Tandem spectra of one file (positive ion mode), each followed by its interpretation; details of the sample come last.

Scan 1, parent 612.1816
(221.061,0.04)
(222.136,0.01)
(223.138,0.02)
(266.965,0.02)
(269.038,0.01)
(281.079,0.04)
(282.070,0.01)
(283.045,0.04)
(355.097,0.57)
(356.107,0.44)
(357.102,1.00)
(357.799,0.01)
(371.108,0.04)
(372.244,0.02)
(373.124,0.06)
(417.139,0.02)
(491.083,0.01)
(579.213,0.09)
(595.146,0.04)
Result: Reads as siloxane background ion. A better scan would help confirm this. (p = 0.93). Eluted at 58.6 min.

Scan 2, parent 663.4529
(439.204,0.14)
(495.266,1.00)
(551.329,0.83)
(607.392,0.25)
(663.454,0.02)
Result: Likely Tris(2,4-di-tert-butylphenyl)phosphate, CC(C)(C)c1ccc(OP(=O)(Oc2ccc(C(C)(C)C)cc2C(C)(C)C)Oc2ccc(C(C)(C)C)cc2C(C)(C)C)c(C(C)(C)C)c1 or a close isomer (C42H63O4P, [M+H]+). Likely class: Organic phosphoric acids and derivatives. (p = 0.75). Eluted at 58.6 min.
Structure candidates for C42H63O4P [M+H]+, most likely first: 40% Tris(2,4-di-tert-butylphenyl)phosphate, CC(C)(C)c1ccc(OP(=O)(Oc2ccc(C(C)(C)C)cc2C(C)(C)C)Oc2ccc(C(C)(C)C)cc2C(C)(C)C)c(C(C)(C)C)c1; 4% tris(3,5-ditert-butylphenyl) phosphate, CC(C)(C)c1cc(OP(=O)(Oc2cc(C(C)(C)C)cc(C(C)(C)C)c2)Oc2cc(C(C)(C)C)cc(C(C)(C)C)c2)cc(C(C)(C)C)c1; 56% something else
Peak formulas, by exact mass: 439.204 C26H32O4P+; 495.266 C30H40O4P+; 551.329 C34H48O4P+; 607.392 C38H56O4P+; 663.454 precursor

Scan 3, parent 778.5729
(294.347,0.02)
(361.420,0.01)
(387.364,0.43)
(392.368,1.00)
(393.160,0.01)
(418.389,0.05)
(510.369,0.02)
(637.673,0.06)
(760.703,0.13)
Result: Ion formula C45H81NO7P+; adduct and structure open. A better scan would help confirm this. Eluted at 58.7 min.

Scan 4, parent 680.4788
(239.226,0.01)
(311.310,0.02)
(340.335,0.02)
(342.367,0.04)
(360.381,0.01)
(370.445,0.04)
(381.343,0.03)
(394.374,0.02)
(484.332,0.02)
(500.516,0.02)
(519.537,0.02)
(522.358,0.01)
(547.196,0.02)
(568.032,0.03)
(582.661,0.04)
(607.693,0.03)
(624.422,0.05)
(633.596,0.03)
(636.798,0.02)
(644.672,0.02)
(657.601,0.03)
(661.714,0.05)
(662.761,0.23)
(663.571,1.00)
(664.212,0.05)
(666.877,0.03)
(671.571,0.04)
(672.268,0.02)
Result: Ion formula probably C42H67NO4P+. Another ion of the same compound would help confirm this. Some main peaks are unassigned, so the spectrum may be mixed. Eluted at 58.7 min.

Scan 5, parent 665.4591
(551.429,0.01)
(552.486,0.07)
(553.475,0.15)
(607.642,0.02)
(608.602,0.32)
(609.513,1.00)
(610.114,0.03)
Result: Ion formula probably C42H64O4P+. The selected precursor is its M+2 isotope peak. Eluted at 58.7 min.

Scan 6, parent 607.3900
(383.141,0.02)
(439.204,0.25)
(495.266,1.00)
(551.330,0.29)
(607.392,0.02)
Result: C38H56O4P+; most likely C38H55O4P as [M+H]+. No structure assigned. (p = 0.88). Eluted at 58.7 min.
Structure candidates for C38H55O4P [M+H]+, most likely first: 16% CC(C)(C)c1ccc(OP(=O)(Oc2ccc(C(C)(C)C)cc2C(C)(C)C)Oc2ccc(C(C)(C)C)cc2C(C)(C)C)cc1 (in silico); 4% (2-tert-butylphenyl) bis(2,4-ditert-butylphenyl) phosphate, CC(C)(C)c1ccc(OP(=O)(Oc2ccccc2C(C)(C)C)Oc2ccc(C(C)(C)C)cc2C(C)(C)C)c(C(C)(C)C)c1; 80% something else
Peak formulas, by exact mass: 439.204 C26H32O4P+; 495.266 C30H40O4P+; 551.330 C34H48O4P+; 607.392 precursor

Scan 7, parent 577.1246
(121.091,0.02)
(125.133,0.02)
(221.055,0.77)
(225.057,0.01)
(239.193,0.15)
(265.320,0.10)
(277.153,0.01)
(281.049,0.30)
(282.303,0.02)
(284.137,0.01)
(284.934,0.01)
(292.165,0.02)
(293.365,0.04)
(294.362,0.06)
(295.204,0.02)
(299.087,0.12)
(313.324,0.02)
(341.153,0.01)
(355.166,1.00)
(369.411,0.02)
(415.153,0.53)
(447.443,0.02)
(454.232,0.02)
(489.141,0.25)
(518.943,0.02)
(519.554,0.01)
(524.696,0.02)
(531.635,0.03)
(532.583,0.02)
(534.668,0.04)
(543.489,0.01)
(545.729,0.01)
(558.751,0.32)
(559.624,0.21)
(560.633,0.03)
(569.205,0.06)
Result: Reads as siloxane background ion. A better scan would help confirm this. (p = 0.93). Eluted at 58.7 min.

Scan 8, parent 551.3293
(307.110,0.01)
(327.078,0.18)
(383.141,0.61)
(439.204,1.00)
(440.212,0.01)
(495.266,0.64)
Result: [M+H]+ of C34H47O4P; best candidate, uncertain: bis(2,4-ditert-butylphenyl) phenyl phosphate, CC(C)(C)c1ccc(OP(=O)(Oc2ccccc2)Oc2ccc(C(C)(C)C)cc2C(C)(C)C)c(C(C)(C)C)c1. (p = 0.55). Eluted at 58.8 min.
Structure candidates for C34H47O4P [M+H]+, most likely first: 55% bis(2,4-ditert-butylphenyl) phenyl phosphate, CC(C)(C)c1ccc(OP(=O)(Oc2ccccc2)Oc2ccc(C(C)(C)C)cc2C(C)(C)C)c(C(C)(C)C)c1; 45% something else
Peak formulas, by exact mass: 327.078 C18H16O4P+; 383.141 C22H24O4P+; 439.204 C26H32O4P+; 495.266 C30H40O4P+

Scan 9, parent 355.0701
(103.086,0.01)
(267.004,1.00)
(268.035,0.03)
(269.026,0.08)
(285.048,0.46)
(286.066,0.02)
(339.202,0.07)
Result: Reads as siloxane background ion. A better scan would help confirm this. (p = 0.93). Eluted at 58.8 min.

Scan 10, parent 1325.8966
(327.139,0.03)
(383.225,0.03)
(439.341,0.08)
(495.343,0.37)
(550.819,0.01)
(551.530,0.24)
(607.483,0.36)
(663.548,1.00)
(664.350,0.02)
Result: Ion formula probably C84H127O8P2+. Another ion of the same compound would help confirm this. Some main peaks are unassigned, so the spectrum may be mixed. Eluted at 58.8 min.

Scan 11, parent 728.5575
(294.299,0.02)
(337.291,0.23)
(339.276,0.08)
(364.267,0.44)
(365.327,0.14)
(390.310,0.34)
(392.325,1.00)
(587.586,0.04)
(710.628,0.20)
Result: Ion formula probably C41H79NO7P+. A better scan would help confirm this. Eluted at 58.9 min.

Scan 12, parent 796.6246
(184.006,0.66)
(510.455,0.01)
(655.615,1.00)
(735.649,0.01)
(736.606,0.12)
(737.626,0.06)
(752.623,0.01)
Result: Ion formula probably C46H87NO7P+. A better scan would help confirm this. (p = 0.56). Eluted at 58.9 min.
Peak formulas, by exact mass: 655.615 C41H84O3P+

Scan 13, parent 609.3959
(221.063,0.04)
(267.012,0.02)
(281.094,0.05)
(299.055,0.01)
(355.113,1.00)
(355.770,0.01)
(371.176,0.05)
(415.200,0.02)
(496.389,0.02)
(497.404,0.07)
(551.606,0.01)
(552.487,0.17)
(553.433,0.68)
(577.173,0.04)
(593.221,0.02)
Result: Ion formula probably C38H56O4P+. The selected precursor is its M+2 isotope peak. Eluted at 58.9 min.

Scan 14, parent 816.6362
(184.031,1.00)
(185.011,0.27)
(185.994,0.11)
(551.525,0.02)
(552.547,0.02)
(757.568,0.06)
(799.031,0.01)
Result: A weak lead: PC 38:2, C46H88NO8P, [M+H]+. The selected precursor is its M+2 isotope peak. (p = 0.52). Eluted at 58.9 min.

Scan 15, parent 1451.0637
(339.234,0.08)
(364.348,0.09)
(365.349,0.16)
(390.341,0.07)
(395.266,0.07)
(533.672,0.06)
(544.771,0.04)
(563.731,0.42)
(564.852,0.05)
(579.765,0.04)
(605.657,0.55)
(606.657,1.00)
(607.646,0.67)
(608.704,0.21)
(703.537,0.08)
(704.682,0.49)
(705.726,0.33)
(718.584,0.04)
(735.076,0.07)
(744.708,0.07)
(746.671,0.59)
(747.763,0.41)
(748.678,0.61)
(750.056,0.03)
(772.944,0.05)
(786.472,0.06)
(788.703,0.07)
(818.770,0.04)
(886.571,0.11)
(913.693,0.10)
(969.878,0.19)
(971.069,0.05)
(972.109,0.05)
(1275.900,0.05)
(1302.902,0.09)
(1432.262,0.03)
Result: Ion formula probably C79H154NO17P2+. A better scan would help confirm this. Some main peaks are unassigned, so the spectrum may be mixed. Eluted at 59.0 min.

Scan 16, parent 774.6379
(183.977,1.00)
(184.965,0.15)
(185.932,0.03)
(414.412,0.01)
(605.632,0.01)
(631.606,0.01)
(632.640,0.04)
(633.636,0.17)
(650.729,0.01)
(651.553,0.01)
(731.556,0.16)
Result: A weak lead: PE O-39:1, C44H88NO7P, [M+H]+. A better scan would help confirm this. (p = 0.67). Eluted at 59.1 min.

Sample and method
Sample origin: Homo sapiens
Mass spectrometer: LTQ Orbitrap Velos
Method: lipidomics, positive mode
Material: Calu-3 2B4 cells
Time: 0 hours
Treatment: MERS-CoV delta4b mutant infection
Data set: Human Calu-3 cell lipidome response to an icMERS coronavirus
